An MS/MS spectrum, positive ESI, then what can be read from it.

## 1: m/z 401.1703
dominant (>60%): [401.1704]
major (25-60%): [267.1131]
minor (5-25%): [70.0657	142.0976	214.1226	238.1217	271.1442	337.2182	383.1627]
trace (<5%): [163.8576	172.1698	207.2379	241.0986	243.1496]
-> Fragments with one fitting formula: 172.1698 C10H22NO+, 70.0657 C4H8N+. Possible markers: 70.0657 (proline immonium). No confident formula. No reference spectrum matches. Retention 8.2 min.

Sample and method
Organisms in the study include: Maribacter ulvicola strain DSM 15366, Algoriphagus sp. PR1, Zobellia uliginosa, Labrenzia sp. 011
This injection: extract: SPE with methanol steps (20, 50, 100%); medium: marine broth
Data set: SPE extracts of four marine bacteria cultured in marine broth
